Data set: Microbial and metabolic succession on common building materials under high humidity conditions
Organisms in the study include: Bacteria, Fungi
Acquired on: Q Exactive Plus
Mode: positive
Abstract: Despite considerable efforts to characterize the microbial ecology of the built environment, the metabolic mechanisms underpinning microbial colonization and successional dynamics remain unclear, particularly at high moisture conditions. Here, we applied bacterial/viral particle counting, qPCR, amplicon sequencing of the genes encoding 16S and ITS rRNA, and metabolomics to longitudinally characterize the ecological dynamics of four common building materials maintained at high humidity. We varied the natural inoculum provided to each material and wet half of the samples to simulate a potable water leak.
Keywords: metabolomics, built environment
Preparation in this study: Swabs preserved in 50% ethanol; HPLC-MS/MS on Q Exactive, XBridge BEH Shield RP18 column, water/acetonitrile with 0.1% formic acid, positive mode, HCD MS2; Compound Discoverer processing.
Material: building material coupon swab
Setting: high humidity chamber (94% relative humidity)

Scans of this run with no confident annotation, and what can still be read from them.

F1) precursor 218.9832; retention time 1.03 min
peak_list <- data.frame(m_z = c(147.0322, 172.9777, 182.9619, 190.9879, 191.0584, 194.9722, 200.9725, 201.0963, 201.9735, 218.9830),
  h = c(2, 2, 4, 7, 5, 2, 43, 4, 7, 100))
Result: Likely inorganic or metal-containing ion. Estimated probability 0.80.

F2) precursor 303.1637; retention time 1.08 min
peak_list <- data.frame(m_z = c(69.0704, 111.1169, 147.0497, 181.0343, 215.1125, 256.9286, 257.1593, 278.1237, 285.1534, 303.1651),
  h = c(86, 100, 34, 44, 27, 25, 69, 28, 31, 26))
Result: Precursor loses H2O to 285.1534, CH2O2 to 257.1593. By mass alone: 111.1169 C8H15+, 69.0704 C5H9+. Formula: undetermined. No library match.

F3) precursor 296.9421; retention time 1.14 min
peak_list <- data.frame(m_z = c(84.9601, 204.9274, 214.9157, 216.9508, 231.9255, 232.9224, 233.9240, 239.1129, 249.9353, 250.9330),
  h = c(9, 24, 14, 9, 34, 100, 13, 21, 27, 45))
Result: Likely inorganic or metal-containing ion. Estimated probability 0.65.

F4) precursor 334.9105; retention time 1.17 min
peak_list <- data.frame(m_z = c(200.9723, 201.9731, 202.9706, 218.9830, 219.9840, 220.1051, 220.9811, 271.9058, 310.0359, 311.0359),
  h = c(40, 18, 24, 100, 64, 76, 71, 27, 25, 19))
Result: Likely inorganic or metal-containing ion. Estimated probability 0.65.

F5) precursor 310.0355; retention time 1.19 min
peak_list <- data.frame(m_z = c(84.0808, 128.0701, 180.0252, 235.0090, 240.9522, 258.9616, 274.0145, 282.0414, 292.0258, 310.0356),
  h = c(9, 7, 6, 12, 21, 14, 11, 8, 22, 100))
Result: Precursor loses H2O to 292.0258, CO to 282.0414, 2 H2O to 274.0145. By mass alone: 84.0808 C5H10N+. Formula: undetermined. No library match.

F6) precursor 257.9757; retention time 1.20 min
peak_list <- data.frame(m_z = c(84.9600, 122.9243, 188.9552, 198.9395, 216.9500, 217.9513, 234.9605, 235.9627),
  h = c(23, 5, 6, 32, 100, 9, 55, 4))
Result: Likely inorganic or metal-containing ion. Estimated probability 0.80.

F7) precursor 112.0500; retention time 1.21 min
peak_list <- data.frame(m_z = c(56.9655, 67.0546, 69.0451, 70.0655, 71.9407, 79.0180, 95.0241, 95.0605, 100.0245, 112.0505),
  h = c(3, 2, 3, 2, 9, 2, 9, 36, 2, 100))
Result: Tentative composition C4H6N3O+. The call may need more than this one scan.

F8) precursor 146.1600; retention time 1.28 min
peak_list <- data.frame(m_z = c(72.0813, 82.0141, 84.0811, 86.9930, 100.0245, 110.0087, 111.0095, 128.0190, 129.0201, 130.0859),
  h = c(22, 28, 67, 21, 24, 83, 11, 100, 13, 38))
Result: Formula: undetermined. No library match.

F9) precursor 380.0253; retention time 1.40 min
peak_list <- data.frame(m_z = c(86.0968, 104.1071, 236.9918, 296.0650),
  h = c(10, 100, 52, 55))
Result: By mass alone: 104.1071 C5H14NO+, 86.0968 C5H12N+. Candidate ion formulas, none certain: C10H17NNaO9P2+ (88% of fragment height). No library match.

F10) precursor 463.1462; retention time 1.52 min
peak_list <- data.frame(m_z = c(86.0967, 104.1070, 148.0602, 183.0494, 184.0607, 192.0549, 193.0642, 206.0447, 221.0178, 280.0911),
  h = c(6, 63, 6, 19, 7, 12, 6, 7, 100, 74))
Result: Candidate ion formulas, none certain: C18H28N2O10P+ (94% of fragment height); C23H24N2NaO7+ (94% of fragment height); C20H28KN2O8+ (94% of fragment height). Assuming C18H28N2O10P+: peaks explained: 221.0178 C2H10N2O8P+, 206.0447 C10H8NO4+, 193.0642 C14H9O+, 184.0607 C8H10NO4+, 183.0494 C5H11O7+, 148.0602 C5H10NO4+, 104.1070 C5H14NO+, 86.0967 C5H12N+. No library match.

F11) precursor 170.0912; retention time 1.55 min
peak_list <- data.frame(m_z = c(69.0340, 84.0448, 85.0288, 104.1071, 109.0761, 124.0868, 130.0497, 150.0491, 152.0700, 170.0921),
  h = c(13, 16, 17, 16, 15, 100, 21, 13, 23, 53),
  ann = c("C4H5O+", "C4H6NO+ loss of C3H6N2O", "C4H5O2+ loss of C3H7N3", NA, "C6H9N2+ loss of CH3NO2", "C6H10N3+ loss of CH2O2", NA, NA, NA, "C7H12N3O2+ precursor"))
Result: Likely formula C7H11N3O2 ([M+H]+, ion C7H12N3O2+). Class: Carboxylic acids and derivatives. Estimated probability 0.86.
Candidates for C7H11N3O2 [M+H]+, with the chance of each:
- 1-Methyl-L-histidine, Cn1cnc(CC(N)C(=O)O)c1 (10%)
- N-Methylhistidine, CNC(Cc1cnc[nH]1)C(=O)O (6%)
- not listed (84%)

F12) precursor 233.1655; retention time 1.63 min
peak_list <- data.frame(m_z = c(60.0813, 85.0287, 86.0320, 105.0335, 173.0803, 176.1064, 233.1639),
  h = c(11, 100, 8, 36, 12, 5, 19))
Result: By mass alone: 60.0813 C3H10N+. Formula: undetermined. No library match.

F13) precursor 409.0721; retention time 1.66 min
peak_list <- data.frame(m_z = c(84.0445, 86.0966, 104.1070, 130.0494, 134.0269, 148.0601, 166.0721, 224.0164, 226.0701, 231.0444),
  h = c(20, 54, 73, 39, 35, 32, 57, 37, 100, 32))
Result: By mass alone: 130.0494 C5H8NO3+, 104.1070 C5H14NO+, 86.0966 C5H12N+, 84.0445 C4H6NO+. Formula: undetermined. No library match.

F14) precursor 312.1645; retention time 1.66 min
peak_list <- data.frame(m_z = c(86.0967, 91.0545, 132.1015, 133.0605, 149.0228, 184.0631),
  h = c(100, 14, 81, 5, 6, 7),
  ann = c("C5H12N+", "C7H7+", "C6H14NO2+", NA, "C8H5O3+", NA))
Result: Tentative composition C12H26NO8+. Another ion of the same compound would help confirm this. Estimated probability 0.56.

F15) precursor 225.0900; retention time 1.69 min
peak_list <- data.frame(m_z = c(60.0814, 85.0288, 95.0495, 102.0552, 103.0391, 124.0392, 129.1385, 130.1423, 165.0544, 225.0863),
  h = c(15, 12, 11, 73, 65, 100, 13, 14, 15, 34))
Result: By mass alone: 129.1385 C7H17N2+, 103.0391 C4H7O3+, 102.0552 C4H8NO2+, 95.0495 C6H7O+, 85.0288 C4H5O2+, 60.0814 C3H10N+. Candidate ion formulas, none certain: C7H17N2O4S+ (76% of fragment height). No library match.

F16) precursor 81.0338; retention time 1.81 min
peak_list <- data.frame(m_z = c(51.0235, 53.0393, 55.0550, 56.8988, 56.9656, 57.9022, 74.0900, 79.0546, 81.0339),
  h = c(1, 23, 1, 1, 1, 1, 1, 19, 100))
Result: Precursor loses CO to 53.0393. By mass alone: 51.0235 C4H3+. Formula: undetermined. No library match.

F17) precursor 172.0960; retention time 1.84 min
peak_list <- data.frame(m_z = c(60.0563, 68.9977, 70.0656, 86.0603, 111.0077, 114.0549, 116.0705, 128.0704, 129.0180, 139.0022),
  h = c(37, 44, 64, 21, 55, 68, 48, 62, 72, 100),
  ann = c(NA, "C3HO2+", "C4H8N+", "C4H8NO+ loss of C4H6O2", NA, "C5H8NO2+ loss of C3H6O", "C5H10NO2+ loss of C3H4O", "C6H10NO2+ loss of C2H4O", NA, NA))
Result: Likely formula C8H13NO3 ([M+H]+, ion C8H14NO3+). Estimated probability 0.83.

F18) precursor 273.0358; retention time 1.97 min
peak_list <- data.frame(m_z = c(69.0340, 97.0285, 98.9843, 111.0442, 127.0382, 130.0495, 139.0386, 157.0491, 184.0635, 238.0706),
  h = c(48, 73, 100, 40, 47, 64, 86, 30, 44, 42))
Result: By mass alone: 130.0495 C5H8NO3+, 111.0442 C6H7O2+, 97.0285 C5H5O2+, 69.0340 C4H5O+. Formula: undetermined. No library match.

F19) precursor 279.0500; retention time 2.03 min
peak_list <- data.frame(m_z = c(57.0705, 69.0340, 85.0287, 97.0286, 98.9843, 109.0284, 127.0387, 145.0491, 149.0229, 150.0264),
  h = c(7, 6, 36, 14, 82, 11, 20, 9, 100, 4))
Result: By mass alone: 127.0387 C6H7O3+, 109.0284 C6H5O2+, 97.0286 C5H5O2+, 85.0287 C4H5O2+, 69.0340 C4H5O+, 57.0705 C4H9+. Candidate ion formulas, none certain: C8H16NaO7S+ (93% of fragment height). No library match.

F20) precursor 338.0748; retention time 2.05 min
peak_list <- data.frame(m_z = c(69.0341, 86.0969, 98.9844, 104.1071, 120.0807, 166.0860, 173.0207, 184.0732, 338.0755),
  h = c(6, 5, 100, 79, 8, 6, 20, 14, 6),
  ann = c("C4H5O+", "C5H12N+", "H4O4P+", "C5H14NO+", "C8H10N+", NA, "C3H10O6P+", "C5H15NO4P+", "C8H22NO9P2+ precursor"))
Result: Likely formula C8H21NO9P2 ([M+H]+, ion C8H22NO9P2+). Class: Glycerophospholipids. Estimated probability 0.77.
Candidates, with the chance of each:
- C[N+](C)(C)CCOP(=O)(O)OP(=O)(O)OCC(O)CO as [M]+ (13%)
- C[N+](C)(C)CCOP(=O)([O-])OCC(O)COP(=O)(O)O as [M+H]+ (in silico) (11%)
- not listed (76%)

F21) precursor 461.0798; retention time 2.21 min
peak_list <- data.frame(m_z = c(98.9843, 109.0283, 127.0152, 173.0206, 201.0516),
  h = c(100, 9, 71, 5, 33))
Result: By mass alone: 109.0283 C6H5O2+. Formula: undetermined. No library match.

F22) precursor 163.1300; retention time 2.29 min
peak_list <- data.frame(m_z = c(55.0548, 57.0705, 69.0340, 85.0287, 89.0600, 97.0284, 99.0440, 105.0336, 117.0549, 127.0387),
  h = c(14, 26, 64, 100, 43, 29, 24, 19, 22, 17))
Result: By mass alone: 89.0600 C4H9O2+. Formula: undetermined. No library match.

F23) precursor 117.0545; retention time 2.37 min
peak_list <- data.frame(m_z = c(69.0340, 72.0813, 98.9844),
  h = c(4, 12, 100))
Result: Likely formula C5H8O3 ([M+H]+, ion C5H9O3+). Much of the strong signal is not assigned to this ion.

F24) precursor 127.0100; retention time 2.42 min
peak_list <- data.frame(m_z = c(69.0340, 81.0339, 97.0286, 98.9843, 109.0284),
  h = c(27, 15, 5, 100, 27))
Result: By mass alone: 81.0339 C5H5O+. Formula: undetermined. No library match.

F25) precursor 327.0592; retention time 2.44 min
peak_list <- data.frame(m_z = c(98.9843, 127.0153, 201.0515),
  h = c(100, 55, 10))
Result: Candidate ion formulas, none certain: C12H17NaO7P+ (100% of fragment height). The first would be C12H17O7P as [M+Na]+. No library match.

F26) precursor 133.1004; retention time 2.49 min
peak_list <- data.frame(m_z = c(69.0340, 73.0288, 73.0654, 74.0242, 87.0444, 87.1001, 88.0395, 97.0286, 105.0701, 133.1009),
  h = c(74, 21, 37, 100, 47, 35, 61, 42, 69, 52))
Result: Tentative composition C10H13+. Much of the strong signal is not assigned to this ion.

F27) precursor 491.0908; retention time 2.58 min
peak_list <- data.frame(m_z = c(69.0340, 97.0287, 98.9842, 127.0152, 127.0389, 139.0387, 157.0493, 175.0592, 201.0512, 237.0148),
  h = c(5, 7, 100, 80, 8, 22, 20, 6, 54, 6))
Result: Candidate ion formulas, none certain: C17H25NaO13P+ (82% of fragment height); C24H20NaO10+ (79% of fragment height). The first would be C17H25O13P as [M+Na]+. Assuming C17H25NaO13P+: main product ions: 175.0592 C7H11O5+, 157.0493 C7H9O4+, 139.0387 C7H7O3+, 127.0389 C6H7O3+, 97.0287 C5H5O2+, 69.0340 C4H5O+. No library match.

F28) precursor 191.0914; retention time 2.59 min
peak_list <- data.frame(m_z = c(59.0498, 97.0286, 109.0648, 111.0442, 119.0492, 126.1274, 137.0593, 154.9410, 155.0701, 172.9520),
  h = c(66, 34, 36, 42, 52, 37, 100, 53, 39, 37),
  ann = c("C3H7O+", "C5H5O2+ loss of C3H10O3", "C7H9O+ loss of CH6O4", "C6H7O2+ loss of C2H8O3", "C8H7O+ loss of H8O4", NA, "C8H9O2+ loss of 3 H2O", NA, "C8H11O3+ loss of 2 H2O", NA))
Result: Tentative composition C8H15O5+. Estimated probability 0.83.

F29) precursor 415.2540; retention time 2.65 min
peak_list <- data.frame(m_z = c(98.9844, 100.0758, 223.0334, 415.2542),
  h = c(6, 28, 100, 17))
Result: Composition C19H35N4O6+; not identified further. A better scan would help confirm this.

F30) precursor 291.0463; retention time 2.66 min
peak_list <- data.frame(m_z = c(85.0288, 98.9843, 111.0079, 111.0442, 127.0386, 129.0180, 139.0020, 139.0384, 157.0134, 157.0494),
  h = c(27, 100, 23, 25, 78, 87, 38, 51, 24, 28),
  ann = c("C4H5O2+", "H4O4P+", "C5H3O3+", "C6H7O2+", "C6H7O3+", "C5H5O4+", NA, "C7H7O3+", "C6H5O5+", "C7H9O4+"))
Result: Likely formula C7H15O10P ([M+H]+, ion C7H16O10P+). Estimated probability 0.87.
Candidates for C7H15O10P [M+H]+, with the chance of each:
- Sedoheptulose 7-phosphate, O=C(CO)C(O)C(O)C(O)C(O)COP(=O)(O)O (17%)
- O=P(O)(O)OCC1OC(O)(CO)C(O)C(O)C1O (7%)
- glycero-manno-heptose 7-phosphate, O=P(O)(O)OCC(O)C1OC(O)C(O)C(O)C1O (7%)
- O=P(O)(O)OCC1(O)OC(CO)C(O)C(O)C1O (6%)
- not listed (63%)
